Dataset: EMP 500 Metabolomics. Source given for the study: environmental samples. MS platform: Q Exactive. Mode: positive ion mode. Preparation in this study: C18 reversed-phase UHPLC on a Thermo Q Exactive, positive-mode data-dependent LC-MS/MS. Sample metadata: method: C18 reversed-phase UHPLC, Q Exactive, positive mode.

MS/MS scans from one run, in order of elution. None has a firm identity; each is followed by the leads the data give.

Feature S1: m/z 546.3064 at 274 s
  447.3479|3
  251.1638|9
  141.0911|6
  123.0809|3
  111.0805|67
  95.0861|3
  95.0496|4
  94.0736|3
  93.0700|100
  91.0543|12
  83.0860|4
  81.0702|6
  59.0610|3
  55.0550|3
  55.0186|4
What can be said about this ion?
Tentative formulas, best first: C30H44NO8+ (score 0.68, explains 90%). If C30H44NO8+: fragment formulas: 251.1638 C15H23O3+, 141.0911 C8H13O2+, 111.0805 C7H11O+, 95.0496 C6H7O+, 93.0700 C7H9+, 91.0543 C7H7+, 83.0860 C6H11+, 81.0702 C6H9+, 55.0186 C3H3O+.

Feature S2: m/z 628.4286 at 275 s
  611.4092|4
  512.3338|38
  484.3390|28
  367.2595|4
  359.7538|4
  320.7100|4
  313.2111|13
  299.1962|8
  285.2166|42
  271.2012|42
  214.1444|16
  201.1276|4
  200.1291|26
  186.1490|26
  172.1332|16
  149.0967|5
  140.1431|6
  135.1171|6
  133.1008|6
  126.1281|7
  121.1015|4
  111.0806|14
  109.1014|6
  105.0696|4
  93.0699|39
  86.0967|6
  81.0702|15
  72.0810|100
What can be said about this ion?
Fragments with one fitting formula: 140.1431 C9H18N+, 135.1171 C10H15+, 133.1008 C10H13+, 126.1281 C8H16N+, 111.0806 C7H11O+, 109.1014 C8H13+, 93.0699 C7H9+, 86.0967 C5H12N+, 81.0702 C6H9+, 72.0810 C4H10N+.

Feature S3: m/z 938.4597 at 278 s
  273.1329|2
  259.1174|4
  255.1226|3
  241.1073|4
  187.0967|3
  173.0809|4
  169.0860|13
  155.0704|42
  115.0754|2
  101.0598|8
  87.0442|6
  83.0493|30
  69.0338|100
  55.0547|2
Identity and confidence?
Fragments with one fitting formula: 87.0442 C4H7O2+, 83.0493 C5H7O+, 69.0338 C4H5O+.

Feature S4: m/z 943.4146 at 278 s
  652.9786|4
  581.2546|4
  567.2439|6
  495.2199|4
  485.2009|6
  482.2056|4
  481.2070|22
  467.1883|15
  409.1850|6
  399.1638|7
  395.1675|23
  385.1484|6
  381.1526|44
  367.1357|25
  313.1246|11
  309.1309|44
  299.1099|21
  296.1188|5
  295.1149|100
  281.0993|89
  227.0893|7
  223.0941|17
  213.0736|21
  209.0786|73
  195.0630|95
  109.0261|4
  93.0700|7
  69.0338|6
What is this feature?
Fragments with one fitting formula: 93.0700 C7H9+, 69.0338 C4H5O+.

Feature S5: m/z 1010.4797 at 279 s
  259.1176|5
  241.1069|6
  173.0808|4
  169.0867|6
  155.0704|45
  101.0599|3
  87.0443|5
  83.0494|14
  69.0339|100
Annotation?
Tentative composition C46H76NO23+. Estimated probability 0.51.
Peak formulas, by exact mass: m/z 69.0339 C4H5O+ | m/z 83.0494 C5H7O+ | m/z 87.0443 C4H7O2+ | m/z 155.0704 C8H11O3+ | m/z 169.0867 C9H13O3+ | m/z 241.1069 C12H17O5+ | m/z 259.1176 C12H19O6+
Chance of each structure for C46H75NO23 [M+H]+: C=C1CC23CCC4C(CCCC4(C)C(=O)OC(=O)C(O)C(O)C(O)CCO)C2(NCC)CCC1(OC1OC(CO)C(O)C(OC2OC(CO)C(O)C(O)C2O)C1OC(=O)C(O)C(O)C(O)CCO)CC3: 0.11 | something else: 0.89

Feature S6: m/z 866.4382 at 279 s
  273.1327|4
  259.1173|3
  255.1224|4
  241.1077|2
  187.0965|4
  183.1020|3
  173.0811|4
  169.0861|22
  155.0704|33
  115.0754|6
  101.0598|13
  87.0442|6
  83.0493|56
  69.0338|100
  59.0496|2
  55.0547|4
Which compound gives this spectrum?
Fragments with one fitting formula: 87.0442 C4H7O2+, 83.0493 C5H7O+, 69.0338 C4H5O+.

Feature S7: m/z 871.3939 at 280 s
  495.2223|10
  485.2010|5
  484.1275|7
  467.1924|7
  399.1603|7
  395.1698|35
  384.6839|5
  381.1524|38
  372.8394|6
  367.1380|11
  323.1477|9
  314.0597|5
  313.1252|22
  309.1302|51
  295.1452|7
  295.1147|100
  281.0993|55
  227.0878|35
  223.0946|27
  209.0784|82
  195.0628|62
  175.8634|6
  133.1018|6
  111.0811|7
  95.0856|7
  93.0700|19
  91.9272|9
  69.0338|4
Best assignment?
Fragments with one fitting formula: 133.1018 C10H13+, 111.0811 C7H11O+, 95.0856 C7H11+, 93.0700 C7H9+.

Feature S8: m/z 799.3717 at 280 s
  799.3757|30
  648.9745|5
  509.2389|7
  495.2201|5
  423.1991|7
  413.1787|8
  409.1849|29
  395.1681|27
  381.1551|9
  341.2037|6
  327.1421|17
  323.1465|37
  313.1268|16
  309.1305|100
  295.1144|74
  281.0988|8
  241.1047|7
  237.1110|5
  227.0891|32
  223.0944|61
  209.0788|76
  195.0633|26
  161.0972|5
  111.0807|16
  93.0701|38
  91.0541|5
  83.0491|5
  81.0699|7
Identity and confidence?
C37H60NaO17+; most likely C37H60O17 as [M+Na]+. No structure assigned. Class: Carboxylic acids and derivatives. This ion alone may not settle the call. Estimated probability 0.89.
Peak formulas, by exact mass: m/z 81.0699 C6H9+ | m/z 83.0491 C5H7O+ | m/z 91.0541 C7H7+ | m/z 93.0701 C7H9+ | m/z 111.0807 C7H11O+ | m/z 161.0972 C11H13O+ | m/z 195.0633 C8H12NaO4+ | m/z 209.0788 C9H14NaO4+ | m/z 223.0944 C10H16NaO4+ | m/z 227.0891 C9H16NaO5+ | m/z 241.1047 C10H18NaO5+ | m/z 281.0988 C12H18NaO6+ | m/z 295.1144 C13H20NaO6+ | m/z 309.1305 C14H22NaO6+ | m/z 323.1465 C15H24NaO6+ | m/z 327.1421 C14H24NaO7+ | m/z 381.1551 C19H25O8+ | m/z 395.1681 C18H28NaO8+ | m/z 423.1991 C20H32NaO8+ | m/z 799.3757 C37H60NaO17+ (precursor)

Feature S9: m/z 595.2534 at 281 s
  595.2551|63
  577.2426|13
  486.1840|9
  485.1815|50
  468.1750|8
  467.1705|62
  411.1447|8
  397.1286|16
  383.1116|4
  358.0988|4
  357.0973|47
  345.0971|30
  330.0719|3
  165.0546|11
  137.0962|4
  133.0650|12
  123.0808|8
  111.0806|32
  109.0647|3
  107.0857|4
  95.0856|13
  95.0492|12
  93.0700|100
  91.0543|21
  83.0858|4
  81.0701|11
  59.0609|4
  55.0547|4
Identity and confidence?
Tentative composition C33H39O10+. Estimated probability 0.85.
Peak formulas, by exact mass: m/z 81.0701 C6H9+ | m/z 83.0858 C6H11+ | m/z 91.0543 C7H7+ | m/z 93.0700 C7H9+ | m/z 95.0492 C6H7O+ | m/z 95.0856 C7H11+ | m/z 111.0806 C7H11O+ | m/z 123.0808 C8H11O+ | m/z 133.0650 C9H9O+ | m/z 165.0546 C9H9O3+ | m/z 345.0971 C18H17O7+ | m/z 357.0973 C19H17O7+ | m/z 397.1286 C22H21O7+ | m/z 411.1447 C23H23O7+ | m/z 467.1705 C26H27O8+ | m/z 485.1815 C26H29O9+ | m/z 577.2426 C33H37O9+ (H2O lost) | m/z 595.2551 C33H39O10+ (precursor)

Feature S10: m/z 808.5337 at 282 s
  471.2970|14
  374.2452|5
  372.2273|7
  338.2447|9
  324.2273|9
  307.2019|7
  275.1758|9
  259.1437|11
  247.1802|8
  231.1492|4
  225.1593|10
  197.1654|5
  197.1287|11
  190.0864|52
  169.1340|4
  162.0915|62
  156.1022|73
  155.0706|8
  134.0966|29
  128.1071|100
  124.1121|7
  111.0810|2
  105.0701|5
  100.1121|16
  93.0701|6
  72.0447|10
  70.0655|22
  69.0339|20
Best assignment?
Fragments with one fitting formula: 156.1022 C8H14NO2+, 155.0706 C8H11O3+, 134.0966 C9H12N+, 124.1121 C8H14N+, 100.1121 C6H14N+, 93.0701 C7H9+, 72.0447 C3H6NO+, 70.0655 C4H8N+, 69.0339 C4H5O+. Possible markers: 70.0655 (proline immonium).

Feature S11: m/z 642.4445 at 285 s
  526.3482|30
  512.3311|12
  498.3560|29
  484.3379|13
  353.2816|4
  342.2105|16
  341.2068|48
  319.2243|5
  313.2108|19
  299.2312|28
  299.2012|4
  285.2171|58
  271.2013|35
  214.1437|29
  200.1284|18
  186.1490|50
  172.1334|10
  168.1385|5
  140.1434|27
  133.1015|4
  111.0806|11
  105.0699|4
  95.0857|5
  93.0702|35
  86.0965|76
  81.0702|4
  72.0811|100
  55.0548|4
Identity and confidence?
Fragments with one fitting formula: 140.1434 C9H18N+, 111.0806 C7H11O+, 95.0857 C7H11+, 93.0702 C7H9+, 86.0965 C5H12N+, 72.0811 C4H10N+. Possible markers: 86.0965 (leucine or isoleucine immonium).

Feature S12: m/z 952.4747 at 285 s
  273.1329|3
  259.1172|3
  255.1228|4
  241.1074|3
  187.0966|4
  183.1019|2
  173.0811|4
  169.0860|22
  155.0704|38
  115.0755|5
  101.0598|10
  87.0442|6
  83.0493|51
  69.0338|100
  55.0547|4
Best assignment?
Fragments with one fitting formula: 87.0442 C4H7O2+, 83.0493 C5H7O+, 69.0338 C4H5O+.

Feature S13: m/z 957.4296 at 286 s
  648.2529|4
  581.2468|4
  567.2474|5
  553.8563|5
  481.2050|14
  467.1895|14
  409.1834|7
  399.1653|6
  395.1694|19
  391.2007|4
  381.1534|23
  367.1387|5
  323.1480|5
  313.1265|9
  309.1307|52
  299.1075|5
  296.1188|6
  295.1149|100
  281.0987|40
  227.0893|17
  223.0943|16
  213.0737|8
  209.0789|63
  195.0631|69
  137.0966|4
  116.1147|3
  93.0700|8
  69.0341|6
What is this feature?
Fragments with one fitting formula: 93.0700 C7H9+, 69.0341 C4H5O+.

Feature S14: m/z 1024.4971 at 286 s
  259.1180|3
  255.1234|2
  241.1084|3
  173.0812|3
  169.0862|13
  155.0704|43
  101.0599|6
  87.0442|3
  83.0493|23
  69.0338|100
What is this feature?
Fragments with one fitting formula: 101.0599 C5H9O2+, 83.0493 C5H7O+, 69.0338 C4H5O+.

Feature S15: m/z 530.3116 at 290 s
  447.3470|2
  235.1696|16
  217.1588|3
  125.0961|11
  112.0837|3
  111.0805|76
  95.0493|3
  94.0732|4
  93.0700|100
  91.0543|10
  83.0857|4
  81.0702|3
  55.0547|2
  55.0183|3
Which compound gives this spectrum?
Tentative formulas, best first: C30H44NO7+ (score 0.65, explains 88%). If C30H44NO7+: peaks explained: 235.1696 C15H23O2+, 125.0961 C8H13O+, 111.0805 C7H11O+, 93.0700 C7H9+, 91.0543 C7H7+.

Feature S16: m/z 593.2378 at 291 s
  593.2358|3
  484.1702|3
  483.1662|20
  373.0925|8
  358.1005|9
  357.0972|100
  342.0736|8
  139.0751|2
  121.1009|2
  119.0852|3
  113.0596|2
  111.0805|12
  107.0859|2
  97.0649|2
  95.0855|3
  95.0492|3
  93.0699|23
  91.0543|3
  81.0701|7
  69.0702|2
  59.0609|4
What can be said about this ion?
Fragments with one fitting formula: 93.0699 C7H9+, 81.0701 C6H9+.

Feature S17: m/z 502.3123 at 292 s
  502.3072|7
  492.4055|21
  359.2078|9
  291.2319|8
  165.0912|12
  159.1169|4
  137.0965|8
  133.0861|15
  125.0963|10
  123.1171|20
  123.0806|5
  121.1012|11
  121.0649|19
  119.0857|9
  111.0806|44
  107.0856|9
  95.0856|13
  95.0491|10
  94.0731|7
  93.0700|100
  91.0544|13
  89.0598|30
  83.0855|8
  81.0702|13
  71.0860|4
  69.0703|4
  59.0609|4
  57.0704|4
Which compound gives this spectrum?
Fragments with one fitting formula: 137.0965 C9H13O+, 125.0963 C8H13O+, 123.1171 C9H15+, 121.1012 C9H13+, 119.0857 C9H11+, 107.0856 C8H11+, 95.0856 C7H11+, 93.0700 C7H9+, 91.0544 C7H7+, 89.0598 C4H9O2+, 83.0855 C6H11+, 81.0702 C6H9+. Possible markers: 89.0598 (polyethylene glycol unit). Tentative formulas, best first: C22H49NO9P+ (score 0.12, explains 94%); C24H44N3O8+ (score 0.11, explains 94%).

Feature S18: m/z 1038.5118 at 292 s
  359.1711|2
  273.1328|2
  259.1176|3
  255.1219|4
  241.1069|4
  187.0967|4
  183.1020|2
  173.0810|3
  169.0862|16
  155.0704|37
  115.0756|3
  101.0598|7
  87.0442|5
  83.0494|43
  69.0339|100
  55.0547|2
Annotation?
Fragments with one fitting formula: 83.0494 C5H7O+, 69.0339 C4H5O+.

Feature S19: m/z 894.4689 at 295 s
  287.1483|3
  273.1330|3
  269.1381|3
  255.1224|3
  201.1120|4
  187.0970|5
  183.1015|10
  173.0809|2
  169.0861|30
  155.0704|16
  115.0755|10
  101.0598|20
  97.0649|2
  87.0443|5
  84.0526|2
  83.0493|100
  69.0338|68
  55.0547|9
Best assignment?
Fragments with one fitting formula: 87.0443 C4H7O2+, 83.0493 C5H7O+, 69.0338 C4H5O+, 55.0547 C4H7+.
